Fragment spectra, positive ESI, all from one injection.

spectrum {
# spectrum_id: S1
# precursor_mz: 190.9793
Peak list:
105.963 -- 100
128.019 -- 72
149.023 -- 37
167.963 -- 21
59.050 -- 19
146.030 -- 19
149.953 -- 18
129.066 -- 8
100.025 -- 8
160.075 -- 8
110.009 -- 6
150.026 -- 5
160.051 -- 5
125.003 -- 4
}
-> Reads as inorganic or metal-containing ion. A better scan would help confirm this. Confidence 0.78. tR 75 s.

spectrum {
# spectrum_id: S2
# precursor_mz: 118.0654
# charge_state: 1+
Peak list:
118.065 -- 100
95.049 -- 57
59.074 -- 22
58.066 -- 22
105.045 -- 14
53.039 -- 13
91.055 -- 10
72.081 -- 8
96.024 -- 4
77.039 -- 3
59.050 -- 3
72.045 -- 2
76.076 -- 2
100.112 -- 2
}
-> Ion formula probably C8H8N+. This spectrum alone may not be enough to confirm it. tR 82 s.

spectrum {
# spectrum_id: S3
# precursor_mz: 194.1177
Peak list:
194.117 -- 100 precursor
96.045 -- 42 C5H6NO+
135.044 -- 38 C8H7O2+
89.060 -- 38
98.061 -- 20 C5H8NO+
58.066 -- 19 C3H8N+
130.017 -- 13
86.061 -- 11 C4H8NO+
133.086 -- 8
109.959 -- 8
70.066 -- 7 C4H8N+
176.107 -- 7 C11H14NO+
97.053 -- 7
129.021 -- 4
}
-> Ion formula probably C11H16NO2+. Confidence 0.85. tR 94 s.

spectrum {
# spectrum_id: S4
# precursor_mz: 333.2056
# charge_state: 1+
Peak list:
275.164 -- 100 C17H23O3+
207.101 -- 88 C12H15O3+
153.091 -- 48 C9H13O2+
107.086 -- 27 C8H11+
263.164 -- 25 C16H23O3+
125.096 -- 22 C8H13O+
276.167 -- 21
109.101 -- 12 C8H13+
208.105 -- 11
315.232 -- 10
193.122 -- 9 C12H17O2+
257.152 -- 9
71.050 -- 6 C4H7O+
225.111 -- 6
}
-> [M+H]+ of C20H28O4; a weak lead is Cannabichromanon, CCCCCc1cc(O)c2c(c1)OC(C)(C)C(CCC(C)=O)C2=O or something close to it. Class: Benzopyrans. Confidence 0.52. tR 85 s.
Candidates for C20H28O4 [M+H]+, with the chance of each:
- Cannabichromanon, CCCCCc1cc(O)c2c(c1)OC(C)(C)C(CCC(C)=O)C2=O, p=47%
- other, p=53%

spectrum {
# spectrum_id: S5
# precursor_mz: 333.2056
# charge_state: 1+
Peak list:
275.164 -- 100 C17H23O3+
207.101 -- 94 C12H15O3+
153.091 -- 49 C9H13O2+
263.164 -- 28 C16H23O3+
107.086 -- 28 C8H11+
276.167 -- 26
125.096 -- 22 C8H13O+
208.105 -- 15
109.102 -- 10 C8H13+
257.152 -- 9
193.122 -- 9 C12H17O2+
315.233 -- 9
315.195 -- 8 C20H27O3+
225.113 -- 7 C12H17O4+
}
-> [M+H]+ of C20H28O4; a weak lead is Cannabichromanon, CCCCCc1cc(O)c2c(c1)OC(C)(C)C(CCC(C)=O)C2=O or something close to it. Class: Benzopyrans. Confidence 0.52. tR 78 s.
Candidates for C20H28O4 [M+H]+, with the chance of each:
- Cannabichromanon, CCCCCc1cc(O)c2c(c1)OC(C)(C)C(CCC(C)=O)C2=O, p=47%
- other, p=53%

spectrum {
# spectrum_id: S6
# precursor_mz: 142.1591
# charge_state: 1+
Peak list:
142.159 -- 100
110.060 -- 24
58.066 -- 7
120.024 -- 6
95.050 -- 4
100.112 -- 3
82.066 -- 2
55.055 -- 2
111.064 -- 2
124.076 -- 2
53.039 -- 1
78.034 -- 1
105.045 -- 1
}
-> Composition C9H20N+; not identified further. A better scan would help confirm this. tR 97 s.

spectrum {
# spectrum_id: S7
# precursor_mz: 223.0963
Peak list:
149.023 -- 100 C8H5O3+
177.054 -- 14 C10H9O3+
159.970 -- 9
141.959 -- 8
113.964 -- 4
58.066 -- 4
131.973 -- 4
150.027 -- 3
87.044 -- 3
165.055 -- 3
69.046 -- 3
121.065 -- 3
93.070 -- 2
177.957 -- 2
}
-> [M+H]+ of C12H14O4; probably Diethyl phthalate, CCOC(=O)c1ccccc1C(=O)OCC or a near isomer. Confidence 0.87. tR 76 s.
Candidates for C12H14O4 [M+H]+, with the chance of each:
- Diethyl phthalate, CCOC(=O)c1ccccc1C(=O)OCC, p=46%
- other, p=54%

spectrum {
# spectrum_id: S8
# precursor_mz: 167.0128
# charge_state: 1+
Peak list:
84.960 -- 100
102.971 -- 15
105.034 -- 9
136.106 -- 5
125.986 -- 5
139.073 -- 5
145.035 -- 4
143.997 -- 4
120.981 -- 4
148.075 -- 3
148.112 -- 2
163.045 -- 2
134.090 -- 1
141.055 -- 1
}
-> Reads as inorganic or metal-containing ion. Confidence 0.80. tR 97 s.

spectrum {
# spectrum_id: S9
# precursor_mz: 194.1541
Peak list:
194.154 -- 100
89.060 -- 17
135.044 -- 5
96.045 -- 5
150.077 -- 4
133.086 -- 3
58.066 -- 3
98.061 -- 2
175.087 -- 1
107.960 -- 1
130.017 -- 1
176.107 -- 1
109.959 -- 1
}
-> Ion formula probably C12H20NO+. A better scan would help confirm this. tR 90 s.

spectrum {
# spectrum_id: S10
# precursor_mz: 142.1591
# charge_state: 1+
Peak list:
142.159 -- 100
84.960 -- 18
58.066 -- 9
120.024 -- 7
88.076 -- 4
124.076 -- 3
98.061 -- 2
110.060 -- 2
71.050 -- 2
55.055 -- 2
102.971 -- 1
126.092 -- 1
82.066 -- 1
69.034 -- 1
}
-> Composition C9H20N+; not identified further. A better scan would help confirm this. tR 95 s.

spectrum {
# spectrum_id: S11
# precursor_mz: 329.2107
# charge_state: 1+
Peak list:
329.211 -- 100 precursor
98.985 -- 80
271.169 -- 73 C18H23O2+
287.164 -- 56 C18H23O3+
107.086 -- 50 C8H11+
193.123 -- 34 C12H17O2+
311.201 -- 34 C21H27O2+
231.138 -- 29 C15H19O2+
286.156 -- 28 C18H22O3+•
217.121 -- 27
256.063 -- 23
287.201 -- 21 C19H27O2+
109.102 -- 21 C8H13+
259.170 -- 21 C17H23O2+
}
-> Ion C21H29O3+, likely [M+H]+ of C21H28O3; structure open. Class: Benzopyrans. Confidence 0.82. tR 91 s.
Candidates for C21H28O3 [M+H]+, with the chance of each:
- CCCCCc1cc(O)c2c(c1)OC(C)(C)C1=C2C(=O)C(C)CC1, p=8%
- CCCCCc1cc(O)c2c(c1)OC(C)(C)C1=C2CC(C)CC1=O, p=8%
- other, p=84%

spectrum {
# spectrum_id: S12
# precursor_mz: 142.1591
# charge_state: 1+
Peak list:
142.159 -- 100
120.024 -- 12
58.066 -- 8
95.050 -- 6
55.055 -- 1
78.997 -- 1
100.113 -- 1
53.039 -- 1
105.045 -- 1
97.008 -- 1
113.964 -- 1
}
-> Composition C9H20N+; not identified further. A better scan would help confirm this. tR 78 s.

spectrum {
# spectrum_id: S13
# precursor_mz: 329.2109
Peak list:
329.211 -- 100 precursor
98.985 -- 94
271.169 -- 68 C18H23O2+
287.164 -- 63 C18H23O3+
107.086 -- 56 C8H11+
311.200 -- 52 C21H27O2+
193.123 -- 39 C12H17O2+
286.157 -- 37 C18H22O3+•
217.121 -- 36
231.139 -- 31 C15H19O2+
287.200 -- 26 C19H27O2+
125.096 -- 26 C8H13O+
259.169 -- 24 C17H23O2+
109.101 -- 23 C8H13+
}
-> Ion C21H29O3+, likely [M+H]+ of C21H28O3; structure open. Class: Benzopyrans. Confidence 0.83. tR 81 s.
Candidates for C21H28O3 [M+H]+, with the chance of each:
- CCCCCc1cc(O)c2c(c1)OC(C)(C)C1=C2C(=O)C(C)CC1, p=8%
- CCCCCc1cc(O)c2c(c1)OC(C)(C)C1=C2CC(C)CC1=O, p=8%
- other, p=84%

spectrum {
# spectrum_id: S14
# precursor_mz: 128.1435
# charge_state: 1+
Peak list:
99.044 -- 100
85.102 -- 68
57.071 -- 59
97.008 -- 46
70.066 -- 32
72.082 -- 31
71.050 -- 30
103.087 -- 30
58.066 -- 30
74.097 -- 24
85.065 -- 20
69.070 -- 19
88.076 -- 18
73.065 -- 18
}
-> Ion C8H18N+, likely [M+H]+ of C8H17N; structure open. Some main peaks are unassigned, so the spectrum may be mixed. tR 91 s.

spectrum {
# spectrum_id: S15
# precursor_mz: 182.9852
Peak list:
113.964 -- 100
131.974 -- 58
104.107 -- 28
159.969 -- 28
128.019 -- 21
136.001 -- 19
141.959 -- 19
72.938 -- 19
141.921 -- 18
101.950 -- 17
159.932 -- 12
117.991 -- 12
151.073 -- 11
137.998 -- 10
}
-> Reads as inorganic or metal-containing ion. A better scan would help confirm this. Confidence 0.78. tR 74 s.

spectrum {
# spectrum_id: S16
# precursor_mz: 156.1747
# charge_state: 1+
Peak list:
156.175 -- 100 precursor
58.066 -- 36 C3H8N+
67.055 -- 8 C5H7+
113.964 -- 7
55.055 -- 6 C4H7+
69.071 -- 5 C5H9+
127.073 -- 5
97.065 -- 4
131.974 -- 4
114.092 -- 4
74.932 -- 4
72.938 -- 4
72.081 -- 4 C4H10N+
109.101 -- 3
}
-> Composition C10H22N+; not identified further. A better scan would help confirm this. Confidence 0.97. tR 75 s.

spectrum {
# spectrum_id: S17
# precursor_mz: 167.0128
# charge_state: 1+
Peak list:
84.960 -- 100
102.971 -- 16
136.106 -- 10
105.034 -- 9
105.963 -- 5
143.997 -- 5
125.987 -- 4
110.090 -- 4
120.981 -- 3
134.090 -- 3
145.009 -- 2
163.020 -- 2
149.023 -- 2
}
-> Reads as inorganic or metal-containing ion. Confidence 0.80. tR 78 s.

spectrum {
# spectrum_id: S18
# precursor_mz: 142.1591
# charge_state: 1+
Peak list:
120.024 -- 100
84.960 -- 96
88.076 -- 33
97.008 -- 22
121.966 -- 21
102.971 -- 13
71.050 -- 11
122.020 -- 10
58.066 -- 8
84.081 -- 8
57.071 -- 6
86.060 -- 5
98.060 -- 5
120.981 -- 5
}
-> Composition C9H20N+; not identified further. A better scan would help confirm this. Some main peaks are unassigned, so the spectrum may be mixed. tR 75 s.

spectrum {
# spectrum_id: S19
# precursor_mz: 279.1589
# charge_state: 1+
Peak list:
149.023 -- 100 C8H5O3+
57.071 -- 13 C4H9+
150.027 -- 9
86.097 -- 6
219.057 -- 2
}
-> [M+H]+ of C16H22O4; a weak lead is Dibutyl phthalate, CCCCOC(=O)c1ccccc1C(=O)OCCCC or something close to it. Class: Benzene and substituted derivatives. Confidence 0.68. tR 98 s.
Candidates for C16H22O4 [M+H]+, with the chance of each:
- Dibutyl phthalate, CCCCOC(=O)c1ccccc1C(=O)OCCCC, p=68%
- Diisobutyl phthalate, CC(C)COC(=O)c1ccccc1C(=O)OCC(C)C, p=9%
- other, p=23%

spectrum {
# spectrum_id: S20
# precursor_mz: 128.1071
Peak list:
128.107 -- 100 precursor
96.045 -- 12
55.055 -- 8 C4H7+
110.097 -- 6 C7H12N+
69.071 -- 5 C5H9+
105.004 -- 5
58.066 -- 5 C3H8N+
100.025 -- 4
100.076 -- 4 C5H10NO+
83.086 -- 4 C6H11+
69.034 -- 4 C4H5O+
81.070 -- 3 C6H9+
86.097 -- 3 C5H12N+
82.066 -- 3 C5H8N+
}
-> Composition C7H14NO+; not identified further. Confidence 0.99. tR 96 s.

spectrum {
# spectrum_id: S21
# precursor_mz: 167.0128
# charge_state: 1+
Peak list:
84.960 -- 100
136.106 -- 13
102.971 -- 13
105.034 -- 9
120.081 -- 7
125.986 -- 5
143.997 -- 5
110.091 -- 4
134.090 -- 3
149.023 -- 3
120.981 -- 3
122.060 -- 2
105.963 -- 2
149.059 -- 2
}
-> Reads as inorganic or metal-containing ion. Confidence 0.80. tR 88 s.

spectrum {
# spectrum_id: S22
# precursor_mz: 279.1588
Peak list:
149.023 -- 100 C8H5O3+
57.071 -- 14 C4H9+
150.027 -- 9
219.057 -- 2
167.034 -- 2
95.086 -- 1
}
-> Ion C16H23O4+, likely [M+H]+ of C16H22O4; structure open. Class: Benzene and substituted derivatives. Confidence 1.00. tR 79 s.
Candidates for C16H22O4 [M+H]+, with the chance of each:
- Dibutyl phthalate, CCCCOC(=O)c1ccccc1C(=O)OCCCC, p=30%
- Diisobutyl phthalate, CC(C)COC(=O)c1ccccc1C(=O)OCC(C)C, p=11%
- other, p=59%

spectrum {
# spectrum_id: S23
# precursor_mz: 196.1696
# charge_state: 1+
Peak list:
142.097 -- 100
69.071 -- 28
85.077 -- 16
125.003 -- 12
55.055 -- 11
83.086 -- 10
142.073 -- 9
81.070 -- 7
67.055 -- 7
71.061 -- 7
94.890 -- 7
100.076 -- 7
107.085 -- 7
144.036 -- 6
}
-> Ion formula probably C12H22NO+. A better scan would help confirm this. Some main peaks are unassigned, so the spectrum may be mixed. tR 98 s.

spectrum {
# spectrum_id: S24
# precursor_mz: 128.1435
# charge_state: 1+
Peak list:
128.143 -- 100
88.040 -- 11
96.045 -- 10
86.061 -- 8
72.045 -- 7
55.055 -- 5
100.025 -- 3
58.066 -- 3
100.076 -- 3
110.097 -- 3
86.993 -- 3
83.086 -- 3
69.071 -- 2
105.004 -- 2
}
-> Ion formula probably C8H18N+. tR 85 s.

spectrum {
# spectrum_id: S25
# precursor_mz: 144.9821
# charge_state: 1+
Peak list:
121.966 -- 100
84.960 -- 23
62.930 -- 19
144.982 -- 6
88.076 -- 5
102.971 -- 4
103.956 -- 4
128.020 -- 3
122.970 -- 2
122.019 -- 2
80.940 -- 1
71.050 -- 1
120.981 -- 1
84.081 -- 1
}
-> Probably not a sample metabolite as such: iron adduct ion, FeC3H7NO2+. Confidence 0.97. tR 79 s.

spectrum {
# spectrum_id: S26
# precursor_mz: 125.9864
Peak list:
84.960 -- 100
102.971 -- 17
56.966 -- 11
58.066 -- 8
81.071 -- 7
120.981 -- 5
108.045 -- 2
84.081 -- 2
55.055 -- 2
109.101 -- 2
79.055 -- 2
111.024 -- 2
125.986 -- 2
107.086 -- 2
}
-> Probably not a sample metabolite as such: calcium adduct ion, CaC3H4NO2+. Confidence 0.65. tR 79 s.

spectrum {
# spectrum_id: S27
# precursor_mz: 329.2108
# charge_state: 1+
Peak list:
205.122 -- 100 C13H17O2+
109.101 -- 93 C8H13+
107.086 -- 66 C8H11+
193.122 -- 41 C12H17O2+
313.215 -- 33
135.044 -- 31 C8H7O2+
151.112 -- 28 C10H15O+
271.169 -- 17 C18H23O2+
71.086 -- 17 C5H11+
97.065 -- 16 C6H9O+
98.984 -- 15
125.096 -- 14 C8H13O+
123.117 -- 14 C9H15+
231.137 -- 13 C15H19O2+
}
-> Ion C21H29O3+, likely [M+H]+ of C21H28O3; structure open. Confidence 0.75. tR 82 s.

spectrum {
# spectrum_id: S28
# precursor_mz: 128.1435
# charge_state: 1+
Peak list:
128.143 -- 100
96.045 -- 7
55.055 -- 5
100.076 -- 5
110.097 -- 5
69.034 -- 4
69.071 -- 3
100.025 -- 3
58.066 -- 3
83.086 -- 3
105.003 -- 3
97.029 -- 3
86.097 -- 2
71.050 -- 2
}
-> Ion formula probably C8H18N+. tR 95 s.

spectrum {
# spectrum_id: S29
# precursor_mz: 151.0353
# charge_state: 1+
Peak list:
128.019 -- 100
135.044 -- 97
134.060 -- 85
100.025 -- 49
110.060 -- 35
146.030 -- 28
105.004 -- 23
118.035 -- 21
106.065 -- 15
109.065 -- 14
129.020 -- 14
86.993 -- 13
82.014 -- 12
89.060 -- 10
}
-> Probably not a sample metabolite as such: magnesium adduct ion, MgC5H7N2O2+. A better scan would help confirm this. Confidence 0.77. tR 87 s.

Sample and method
Source given for the study: Water
Study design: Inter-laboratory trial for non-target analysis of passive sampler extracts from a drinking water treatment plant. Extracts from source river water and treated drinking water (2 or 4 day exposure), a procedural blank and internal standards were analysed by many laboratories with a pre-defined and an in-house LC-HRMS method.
Material: river water passive sampler extract
Method: in-house method, reversed-phase LC-HRMS
Keywords: Network
